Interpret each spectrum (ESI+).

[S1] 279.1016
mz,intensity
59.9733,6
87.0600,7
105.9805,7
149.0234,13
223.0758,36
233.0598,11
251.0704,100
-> Ion formula probably C18H15O3+. Estimated probability 0.67. RT 1129 s.
Annotated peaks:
149.0234 C8H5O3+ loss of C10H10
223.0758 C15H11O2+ loss of C3H4O
233.0598 C16H9O2+ loss of C2H6O
251.0704 C16H11O3+ loss of C2H4

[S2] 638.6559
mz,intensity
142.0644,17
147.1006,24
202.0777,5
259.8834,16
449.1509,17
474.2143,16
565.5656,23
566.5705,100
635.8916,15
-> Reads as inorganic or metal-containing ion. Estimated probability 0.80. RT 1132 s.

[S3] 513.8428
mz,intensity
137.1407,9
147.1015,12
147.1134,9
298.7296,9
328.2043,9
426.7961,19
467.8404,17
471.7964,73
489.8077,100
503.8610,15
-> Reads as inorganic or metal-containing ion. Estimated probability 0.80. RT 1129 s.

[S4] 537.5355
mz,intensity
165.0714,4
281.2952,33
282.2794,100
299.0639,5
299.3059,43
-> Likely N-[2-(hexadecanoylamino)ethyl]hexadecanamide, CCCCCCCCCCCCCCCC(=O)NCCNC(=O)CCCCCCCCCCCCCCC or a close isomer (C34H68N2O2, [M+H]+). Estimated probability 0.73. RT 1129 s.
Candidates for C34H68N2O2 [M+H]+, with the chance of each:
N-[2-(hexadecanoylamino)ethyl]hexadecanamide, CCCCCCCCCCCCCCCC(=O)NCCNC(=O)CCCCCCCCCCCCCCC, p=0.73
2-hexyl-N-[2-(2-hexyldecanoylamino)ethyl]decanamide, CCCCCCCCC(CCCCCC)C(=O)NCCNC(=O)C(CCCCCC)CCCCCCCC, p=0.04
none of these, p=0.23
Annotated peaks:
281.2952 C18H37N2+
282.2794 C18H36NO+
299.3059 C18H39N2O+

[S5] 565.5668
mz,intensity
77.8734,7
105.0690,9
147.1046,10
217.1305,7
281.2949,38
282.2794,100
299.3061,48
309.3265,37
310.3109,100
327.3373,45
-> Composition C36H73N2O2+; not identified further. Likely class: Fatty Acyls. Estimated probability 1.00. RT 1132 s.
Annotated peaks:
105.0690 C8H9+
281.2949 C18H37N2+
282.2794 C18H36NO+
299.3061 C18H39N2O+
309.3265 C20H41N2+
327.3373 C20H43N2O+

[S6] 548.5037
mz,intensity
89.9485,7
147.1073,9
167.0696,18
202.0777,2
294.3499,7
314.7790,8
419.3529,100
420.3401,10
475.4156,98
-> Composition C35H66NO3+; not identified further. RT 1136 s.

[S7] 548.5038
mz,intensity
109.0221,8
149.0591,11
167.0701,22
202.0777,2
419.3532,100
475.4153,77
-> Composition C35H66NO3+; not identified further. RT 1130 s.

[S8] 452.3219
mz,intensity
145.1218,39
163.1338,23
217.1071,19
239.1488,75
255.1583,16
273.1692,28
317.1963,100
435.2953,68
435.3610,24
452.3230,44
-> Ion formula probably C22H46NO8+. RT 1128 s.

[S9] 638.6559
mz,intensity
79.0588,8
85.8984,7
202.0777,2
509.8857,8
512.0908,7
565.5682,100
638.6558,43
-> Reads as inorganic or metal-containing ion. Estimated probability 0.65. RT 1131 s.

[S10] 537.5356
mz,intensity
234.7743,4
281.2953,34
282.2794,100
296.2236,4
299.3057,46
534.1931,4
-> Likely N-[2-(hexadecanoylamino)ethyl]hexadecanamide, CCCCCCCCCCCCCCCC(=O)NCCNC(=O)CCCCCCCCCCCCCCC or a close isomer (C34H68N2O2, [M+H]+). Estimated probability 0.72. RT 1132 s.
Candidates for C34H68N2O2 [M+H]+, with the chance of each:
N-[2-(hexadecanoylamino)ethyl]hexadecanamide, CCCCCCCCCCCCCCCC(=O)NCCNC(=O)CCCCCCCCCCCCCCC, p=0.72
2-hexyl-N-[2-(2-hexyldecanoylamino)ethyl]decanamide, CCCCCCCCC(CCCCCC)C(=O)NCCNC(=O)C(CCCCCC)CCCCCCCC, p=0.04
none of these, p=0.24
Annotated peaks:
281.2953 C18H37N2+
282.2794 C18H36NO+
299.3057 C18H39N2O+

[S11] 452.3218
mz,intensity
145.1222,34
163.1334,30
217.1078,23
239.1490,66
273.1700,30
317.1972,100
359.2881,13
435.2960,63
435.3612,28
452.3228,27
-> Ion formula probably C22H46NO8+. RT 1135 s.

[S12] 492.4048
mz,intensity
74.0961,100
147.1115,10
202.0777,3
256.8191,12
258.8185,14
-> Tentative formulas, best first: C30H54NO4+ 0.45. Small ions: 74.0961 C4H12N+. RT 1136 s.

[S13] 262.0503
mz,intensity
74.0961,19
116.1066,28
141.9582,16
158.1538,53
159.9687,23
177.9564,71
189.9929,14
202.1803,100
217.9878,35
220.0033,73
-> Losses from the precursor: C3H6 to 220.0033. RT 1131 s.

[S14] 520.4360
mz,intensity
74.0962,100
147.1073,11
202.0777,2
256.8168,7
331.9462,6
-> Tentative formulas, best first: C32H58NO4+ 0.46. Small ions: 74.0962 C4H12N+. RT 1136 s.

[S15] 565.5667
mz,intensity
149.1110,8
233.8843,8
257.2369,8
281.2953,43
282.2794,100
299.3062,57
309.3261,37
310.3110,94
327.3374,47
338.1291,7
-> Likely N-[2-(hexadecanoylamino)ethyl]octadecanamide, CCCCCCCCCCCCCCCCCC(=O)NCCNC(=O)CCCCCCCCCCCCCCC or a close isomer (C36H72N2O2, [M+H]+). RT 1134 s.

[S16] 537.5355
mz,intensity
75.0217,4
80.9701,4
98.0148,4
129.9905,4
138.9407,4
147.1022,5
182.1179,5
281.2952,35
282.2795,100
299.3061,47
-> Likely N-[2-(hexadecanoylamino)ethyl]hexadecanamide, CCCCCCCCCCCCCCCC(=O)NCCNC(=O)CCCCCCCCCCCCCCC or a close isomer (C34H68N2O2, [M+H]+). Estimated probability 0.72. RT 1135 s.
Candidates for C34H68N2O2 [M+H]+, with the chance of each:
N-[2-(hexadecanoylamino)ethyl]hexadecanamide, CCCCCCCCCCCCCCCC(=O)NCCNC(=O)CCCCCCCCCCCCCCC, p=0.72
2-hexyl-N-[2-(2-hexyldecanoylamino)ethyl]decanamide, CCCCCCCCC(CCCCCC)C(=O)NCCNC(=O)C(CCCCCC)CCCCCCCC, p=0.04
none of these, p=0.24
Annotated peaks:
182.1179 C10H16NO2+
281.2952 C18H37N2+
282.2795 C18H36NO+

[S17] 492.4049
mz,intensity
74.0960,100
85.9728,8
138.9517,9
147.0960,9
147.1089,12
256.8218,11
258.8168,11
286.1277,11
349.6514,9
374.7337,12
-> Tentative formulas, best first: C30H54NO4+ 0.14. Small ions: 74.0960 C4H12N+. RT 1133 s.

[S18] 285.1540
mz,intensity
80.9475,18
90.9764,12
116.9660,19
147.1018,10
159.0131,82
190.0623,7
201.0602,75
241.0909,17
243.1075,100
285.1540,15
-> Losses from the precursor: C3H6 to 243.1075. RT 1128 s.

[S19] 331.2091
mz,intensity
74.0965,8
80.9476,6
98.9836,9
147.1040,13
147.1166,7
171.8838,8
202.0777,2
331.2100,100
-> Small ions: 147.1166 C11H15+, 74.0965 C4H12N+. RT 1136 s.

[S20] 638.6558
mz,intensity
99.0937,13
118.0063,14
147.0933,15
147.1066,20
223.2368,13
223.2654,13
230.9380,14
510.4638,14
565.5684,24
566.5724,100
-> Reads as inorganic or metal-containing ion. Estimated probability 0.80. RT 1136 s.

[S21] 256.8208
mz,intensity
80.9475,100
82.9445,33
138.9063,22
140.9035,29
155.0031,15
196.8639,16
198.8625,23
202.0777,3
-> Reads as inorganic or metal-containing ion. Estimated probability 0.80. RT 1132 s.

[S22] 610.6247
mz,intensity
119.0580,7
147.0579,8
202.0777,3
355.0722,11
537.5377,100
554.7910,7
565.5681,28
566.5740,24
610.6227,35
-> Reads as inorganic or metal-containing ion. Estimated probability 0.80. RT 1131 s.

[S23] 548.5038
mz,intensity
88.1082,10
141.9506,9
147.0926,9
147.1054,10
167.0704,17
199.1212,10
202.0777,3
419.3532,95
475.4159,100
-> Composition C35H66NO3+; not identified further. RT 1133 s.

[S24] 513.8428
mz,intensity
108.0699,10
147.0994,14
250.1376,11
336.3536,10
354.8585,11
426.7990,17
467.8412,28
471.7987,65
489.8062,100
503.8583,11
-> Reads as inorganic or metal-containing ion. Estimated probability 0.80. RT 1132 s.

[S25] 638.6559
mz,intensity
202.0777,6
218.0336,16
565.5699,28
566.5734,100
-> Reads as inorganic or metal-containing ion. Estimated probability 0.80. RT 1129 s.

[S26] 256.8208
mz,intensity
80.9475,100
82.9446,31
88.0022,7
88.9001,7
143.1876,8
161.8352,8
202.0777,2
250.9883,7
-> Reads as inorganic or metal-containing ion. Estimated probability 0.65. RT 1129 s.

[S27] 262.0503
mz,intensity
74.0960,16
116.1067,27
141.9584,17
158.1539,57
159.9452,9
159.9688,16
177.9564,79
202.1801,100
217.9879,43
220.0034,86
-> Losses from the precursor: C3H6 to 220.0034. RT 1135 s.

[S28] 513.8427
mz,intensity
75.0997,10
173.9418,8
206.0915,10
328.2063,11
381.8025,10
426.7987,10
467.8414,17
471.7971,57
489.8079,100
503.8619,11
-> Reads as inorganic or metal-containing ion. Estimated probability 0.80. RT 1135 s.

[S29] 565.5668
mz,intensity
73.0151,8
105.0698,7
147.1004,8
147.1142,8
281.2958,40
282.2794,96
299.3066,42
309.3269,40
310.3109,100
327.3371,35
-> Composition C36H73N2O2+; not identified further. RT 1128 s.

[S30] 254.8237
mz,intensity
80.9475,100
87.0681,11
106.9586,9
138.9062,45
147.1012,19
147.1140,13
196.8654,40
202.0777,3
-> Reads as salt cluster ion (Cl4Na5+). Estimated probability 0.97. RT 1135 s.

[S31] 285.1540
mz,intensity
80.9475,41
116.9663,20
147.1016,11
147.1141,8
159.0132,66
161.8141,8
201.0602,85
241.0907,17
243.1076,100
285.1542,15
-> Losses from the precursor: C3H6 to 243.1076. Small ions: 147.1016 C7H15O3+. RT 1134 s.

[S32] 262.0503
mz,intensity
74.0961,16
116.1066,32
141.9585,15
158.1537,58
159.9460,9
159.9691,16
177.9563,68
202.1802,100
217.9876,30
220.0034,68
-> Losses from the precursor: C3H6 to 220.0034. RT 1129 s.

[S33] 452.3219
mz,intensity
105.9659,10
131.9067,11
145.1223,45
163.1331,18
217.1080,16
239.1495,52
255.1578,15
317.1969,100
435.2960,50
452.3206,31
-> Ion formula probably C22H46NO8+. RT 1132 s.

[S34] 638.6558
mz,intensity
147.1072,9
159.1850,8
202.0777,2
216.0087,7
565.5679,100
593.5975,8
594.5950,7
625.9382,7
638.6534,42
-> Reads as inorganic or metal-containing ion. Estimated probability 0.80. RT 1134 s.

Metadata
Mass spectrometer: Orbitrap ID-X
Run type: pooled QC
Method: reverse phase, positive mode, MS/MS without DDA, Orbitrap ID-X
Data set: Komagataella phaffii lipids RP IDX
Accession: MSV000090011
